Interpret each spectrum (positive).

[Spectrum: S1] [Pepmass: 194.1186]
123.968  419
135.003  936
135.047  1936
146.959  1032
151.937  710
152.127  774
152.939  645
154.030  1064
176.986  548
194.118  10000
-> Best ion formula, uncertain: C11H16NO2+. A better scan would help confirm this. Observed at 10.7 min.

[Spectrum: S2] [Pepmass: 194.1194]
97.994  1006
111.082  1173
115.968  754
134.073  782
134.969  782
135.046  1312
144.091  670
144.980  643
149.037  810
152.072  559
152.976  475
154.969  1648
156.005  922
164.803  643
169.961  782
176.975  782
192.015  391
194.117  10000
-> Losses from the precursor: C3H6 to 152.072, C3H9N to 135.046. No confident formula. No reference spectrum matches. Observed at 9.1 min.

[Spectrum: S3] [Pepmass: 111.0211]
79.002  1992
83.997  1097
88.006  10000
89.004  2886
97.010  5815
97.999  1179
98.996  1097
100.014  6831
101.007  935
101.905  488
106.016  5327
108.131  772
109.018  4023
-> Best ion formula, uncertain: C2H8O3P+. A better scan would help confirm this. Some main peaks are unassigned, so the spectrum may be mixed. Observed at 12.0 min.

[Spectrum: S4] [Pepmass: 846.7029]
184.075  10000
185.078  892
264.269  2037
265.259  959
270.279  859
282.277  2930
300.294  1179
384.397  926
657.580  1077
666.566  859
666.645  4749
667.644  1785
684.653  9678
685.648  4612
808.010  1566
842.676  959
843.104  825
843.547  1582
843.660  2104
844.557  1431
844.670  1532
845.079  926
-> Losses from the precursor: C6H10O5 to 684.653. No confident formula. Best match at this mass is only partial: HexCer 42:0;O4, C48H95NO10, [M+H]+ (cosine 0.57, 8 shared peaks). Observed at 12.0 min.

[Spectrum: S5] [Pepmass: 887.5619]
283.020  2224 C8H12O9P+
341.306  1926 C21H41O3+
606.553  519
625.518  435
627.534  10000 C41H71O4+
628.540  5933 C41H72O4+•
629.550  2123 C41H73O4+
630.549  513
631.578  525
884.528  459
884.565  441
885.545  1622
887.567  1252 precursor
-> C47H84O13P+; most likely C47H83O13P as [M+H]+. No structure assigned. A better scan would help confirm this. Observed at 13.2 min.

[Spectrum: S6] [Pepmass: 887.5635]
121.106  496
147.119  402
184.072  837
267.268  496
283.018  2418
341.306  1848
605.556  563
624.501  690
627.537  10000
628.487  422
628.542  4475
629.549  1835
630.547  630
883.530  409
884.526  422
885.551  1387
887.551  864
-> Best ion formula, uncertain: C47H84O13P+. A better scan would help confirm this. Observed at 11.3 min.

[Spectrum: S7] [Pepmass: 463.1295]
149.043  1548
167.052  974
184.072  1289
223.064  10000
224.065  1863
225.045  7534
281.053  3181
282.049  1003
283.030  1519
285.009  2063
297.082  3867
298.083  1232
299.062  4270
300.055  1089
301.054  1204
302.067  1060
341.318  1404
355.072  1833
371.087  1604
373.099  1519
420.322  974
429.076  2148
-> No confident formula. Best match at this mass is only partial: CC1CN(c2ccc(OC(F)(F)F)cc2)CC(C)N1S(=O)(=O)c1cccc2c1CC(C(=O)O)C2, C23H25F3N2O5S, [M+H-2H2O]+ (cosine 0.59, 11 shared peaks). Observed at 10.1 min.

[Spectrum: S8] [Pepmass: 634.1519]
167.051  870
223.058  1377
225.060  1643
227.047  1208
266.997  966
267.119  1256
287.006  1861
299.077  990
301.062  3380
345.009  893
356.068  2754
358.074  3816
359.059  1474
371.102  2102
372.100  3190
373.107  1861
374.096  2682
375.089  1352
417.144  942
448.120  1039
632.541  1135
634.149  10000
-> Ranked ion formulas (unconfirmed): C30H29NNaO13+, score 0.08. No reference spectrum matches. Observed at 11.7 min.

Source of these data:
Mass spectrometer: maXis
Run type: pooled QC
Project: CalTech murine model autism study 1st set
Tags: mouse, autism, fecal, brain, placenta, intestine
